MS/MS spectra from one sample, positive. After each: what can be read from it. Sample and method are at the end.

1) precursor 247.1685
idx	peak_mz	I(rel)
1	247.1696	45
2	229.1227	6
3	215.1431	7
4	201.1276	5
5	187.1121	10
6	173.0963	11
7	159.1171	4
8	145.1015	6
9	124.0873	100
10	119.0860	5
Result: The ion is C16H23O2+. Retention time: 5.0 min.

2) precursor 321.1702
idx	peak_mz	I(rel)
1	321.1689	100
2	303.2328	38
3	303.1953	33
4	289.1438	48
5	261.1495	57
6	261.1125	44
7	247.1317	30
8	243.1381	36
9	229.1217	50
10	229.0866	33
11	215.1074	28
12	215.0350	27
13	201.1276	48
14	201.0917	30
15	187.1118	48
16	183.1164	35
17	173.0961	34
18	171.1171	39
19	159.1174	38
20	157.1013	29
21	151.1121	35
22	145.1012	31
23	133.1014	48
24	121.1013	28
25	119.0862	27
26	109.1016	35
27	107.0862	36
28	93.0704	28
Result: Fragments: 289.1438 C17H21O4+, 261.1495 C16H21O3+, 229.1217 C15H17O2+, 201.1276 C14H17O+, 187.1118 C13H15O+, 133.1014 C10H13+. Ion C18H25O5+, likely [M+H]+ of C18H24O5; structure open. Retention time: 5.1 min.

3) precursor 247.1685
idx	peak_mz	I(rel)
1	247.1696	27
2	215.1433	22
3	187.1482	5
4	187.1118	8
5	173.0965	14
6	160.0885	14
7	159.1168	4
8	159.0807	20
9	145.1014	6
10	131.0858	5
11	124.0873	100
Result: The ion is C16H23O2+. Retention time: 5.2 min.

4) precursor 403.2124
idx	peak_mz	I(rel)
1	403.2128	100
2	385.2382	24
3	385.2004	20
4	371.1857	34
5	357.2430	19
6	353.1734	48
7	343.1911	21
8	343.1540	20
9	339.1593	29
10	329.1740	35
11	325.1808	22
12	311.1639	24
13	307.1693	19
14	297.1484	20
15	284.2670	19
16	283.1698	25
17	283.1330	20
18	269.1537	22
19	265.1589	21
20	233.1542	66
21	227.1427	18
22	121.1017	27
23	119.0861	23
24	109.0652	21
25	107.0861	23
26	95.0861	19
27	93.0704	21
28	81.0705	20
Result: The ion is C23H31O6+. This scan alone may not settle the call. Retention time: 5.3 min.

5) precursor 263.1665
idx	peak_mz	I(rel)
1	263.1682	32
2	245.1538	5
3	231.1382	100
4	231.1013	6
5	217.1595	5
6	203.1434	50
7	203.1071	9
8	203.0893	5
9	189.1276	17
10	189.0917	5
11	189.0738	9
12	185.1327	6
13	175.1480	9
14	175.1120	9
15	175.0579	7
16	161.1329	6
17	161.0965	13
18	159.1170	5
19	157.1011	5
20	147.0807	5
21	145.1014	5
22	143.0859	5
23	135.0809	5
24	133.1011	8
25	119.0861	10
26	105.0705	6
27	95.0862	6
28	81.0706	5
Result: By mass alone: 161.1329 C12H17+, 119.0861 C9H11+, 105.0705 C8H9+, 95.0862 C7H11+. Retention time: 5.5 min.

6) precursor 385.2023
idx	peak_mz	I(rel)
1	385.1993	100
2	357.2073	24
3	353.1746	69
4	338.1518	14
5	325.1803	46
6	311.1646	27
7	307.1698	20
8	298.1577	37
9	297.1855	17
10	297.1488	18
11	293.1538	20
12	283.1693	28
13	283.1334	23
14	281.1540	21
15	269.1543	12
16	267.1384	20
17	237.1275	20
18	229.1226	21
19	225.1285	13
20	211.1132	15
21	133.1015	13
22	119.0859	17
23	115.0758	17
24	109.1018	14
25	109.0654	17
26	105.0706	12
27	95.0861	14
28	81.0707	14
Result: Formula candidates: C23H29O5+, score 0.90. Assuming C23H29O5+: fragments: 353.1746 C22H25O4+, 325.1803 C21H25O3+, 283.1693 C19H23O2+. Neutral losses: CO to 357.2073. Retention time: 5.6 min.

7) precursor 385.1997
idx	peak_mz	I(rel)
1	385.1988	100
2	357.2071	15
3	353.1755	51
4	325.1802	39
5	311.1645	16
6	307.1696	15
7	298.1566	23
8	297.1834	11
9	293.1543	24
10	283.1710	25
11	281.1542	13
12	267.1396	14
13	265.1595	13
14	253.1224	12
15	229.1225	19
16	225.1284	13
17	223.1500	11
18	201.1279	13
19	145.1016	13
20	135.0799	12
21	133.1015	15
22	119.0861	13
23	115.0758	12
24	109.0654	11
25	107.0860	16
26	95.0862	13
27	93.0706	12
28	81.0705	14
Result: Formula candidates: C23H29O5+, score 0.88. Assuming C23H29O5+: fragments: 353.1755 C22H25O4+, 325.1802 C21H25O3+, 311.1645 C20H23O3+, 293.1543 C20H21O2+, 283.1710 C19H23O2+, 229.1225 C15H17O2+. Neutral losses: CO to 357.2071, CH4O to 353.1755, C2H4O2 to 325.1802. Retention time: 5.6 min.

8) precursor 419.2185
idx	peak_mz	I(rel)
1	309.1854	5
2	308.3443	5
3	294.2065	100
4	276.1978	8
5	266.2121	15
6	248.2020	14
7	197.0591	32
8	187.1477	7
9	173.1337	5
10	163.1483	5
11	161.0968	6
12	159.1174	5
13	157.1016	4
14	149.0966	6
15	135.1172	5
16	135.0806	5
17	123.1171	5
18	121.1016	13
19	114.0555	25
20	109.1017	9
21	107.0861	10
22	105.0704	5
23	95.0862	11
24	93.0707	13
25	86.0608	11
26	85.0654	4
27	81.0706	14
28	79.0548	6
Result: Formula candidates: C22H31N2O6+, score 0.16. By mass alone: 121.1016 C9H13+, 114.0555 C5H8NO2+, 109.1017 C8H13+, 107.0861 C8H11+, 95.0862 C7H11+, 93.0707 C7H9+, 86.0608 C4H8NO+, 81.0706 C6H9+. Retention time: 6.1 min.

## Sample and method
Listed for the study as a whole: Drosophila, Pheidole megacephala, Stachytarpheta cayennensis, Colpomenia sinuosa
Mass spectrometer: Q Exactive
Method: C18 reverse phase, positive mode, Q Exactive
Latitude and longitude as deposited: 21.63 N, 158.05 W
Extract: methanol (100%)
Material: seawater dissolved organic matter
Dataset: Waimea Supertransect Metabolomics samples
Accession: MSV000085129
